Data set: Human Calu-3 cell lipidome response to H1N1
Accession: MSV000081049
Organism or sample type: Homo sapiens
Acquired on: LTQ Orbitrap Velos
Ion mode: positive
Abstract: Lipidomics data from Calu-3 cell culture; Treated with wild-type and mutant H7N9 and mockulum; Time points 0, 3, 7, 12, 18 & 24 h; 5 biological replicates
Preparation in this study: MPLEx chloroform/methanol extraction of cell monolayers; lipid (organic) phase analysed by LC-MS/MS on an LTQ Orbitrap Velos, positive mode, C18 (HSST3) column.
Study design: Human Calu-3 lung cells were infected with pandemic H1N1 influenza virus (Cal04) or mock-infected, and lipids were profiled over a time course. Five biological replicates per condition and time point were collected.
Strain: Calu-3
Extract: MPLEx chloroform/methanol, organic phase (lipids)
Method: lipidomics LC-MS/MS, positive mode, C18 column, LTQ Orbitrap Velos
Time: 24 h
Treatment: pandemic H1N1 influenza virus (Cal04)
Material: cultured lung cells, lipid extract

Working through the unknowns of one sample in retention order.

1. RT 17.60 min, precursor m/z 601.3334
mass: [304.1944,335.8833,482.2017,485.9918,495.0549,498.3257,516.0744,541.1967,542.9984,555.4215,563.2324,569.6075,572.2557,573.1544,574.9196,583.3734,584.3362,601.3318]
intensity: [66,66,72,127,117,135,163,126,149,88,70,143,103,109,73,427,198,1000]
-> Composition C27H54O12P+; not identified further. Another ion of the same compound would help confirm this. Some main peaks are unassigned, so the spectrum may be mixed.

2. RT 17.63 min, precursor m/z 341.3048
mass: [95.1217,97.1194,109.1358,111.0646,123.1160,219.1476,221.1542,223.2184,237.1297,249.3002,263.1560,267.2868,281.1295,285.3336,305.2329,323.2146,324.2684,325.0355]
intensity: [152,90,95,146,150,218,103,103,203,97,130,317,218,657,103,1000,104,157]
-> Tentative composition C21H41O3+.

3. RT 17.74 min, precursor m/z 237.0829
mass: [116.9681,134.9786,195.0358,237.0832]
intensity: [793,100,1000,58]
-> Probably not a sample metabolite as such: calcium adduct ion, CaC8H21O3S+. Estimated probability 0.93.

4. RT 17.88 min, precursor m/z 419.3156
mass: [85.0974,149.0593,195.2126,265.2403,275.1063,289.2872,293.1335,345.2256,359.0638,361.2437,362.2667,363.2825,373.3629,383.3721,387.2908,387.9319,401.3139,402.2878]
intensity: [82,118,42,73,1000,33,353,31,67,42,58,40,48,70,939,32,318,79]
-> Tentative composition C26H43O4+. Some main peaks are unassigned, so the spectrum may be mixed.

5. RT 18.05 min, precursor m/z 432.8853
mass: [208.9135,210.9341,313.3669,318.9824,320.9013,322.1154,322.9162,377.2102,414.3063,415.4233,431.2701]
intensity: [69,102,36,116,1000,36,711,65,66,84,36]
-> Reads as inorganic or metal-containing ion. This scan alone may not settle the call. Estimated probability 0.78.

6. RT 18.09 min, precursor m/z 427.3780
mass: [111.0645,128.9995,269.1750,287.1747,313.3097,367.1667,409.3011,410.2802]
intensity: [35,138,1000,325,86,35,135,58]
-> Composition C26H51O4+; not identified further. This scan alone may not settle the call. Some main peaks are unassigned, so the spectrum may be mixed.

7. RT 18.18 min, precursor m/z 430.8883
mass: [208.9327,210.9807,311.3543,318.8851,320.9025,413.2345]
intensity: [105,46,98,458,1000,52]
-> Reads as inorganic or metal-containing ion. This scan alone may not settle the call. Estimated probability 0.78.

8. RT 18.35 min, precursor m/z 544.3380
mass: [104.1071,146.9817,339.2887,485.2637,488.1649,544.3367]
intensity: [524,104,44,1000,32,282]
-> Likely the lipid LPC 20:4 (C28H50NO7P, [M+H]+). Estimated probability 0.87.
Fragment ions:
- 104.1071 C5H14NO+
- 339.2887 C21H39O3+
- 485.2637 C25H42O7P+ (C3H9N lost)
- 544.3367 precursor
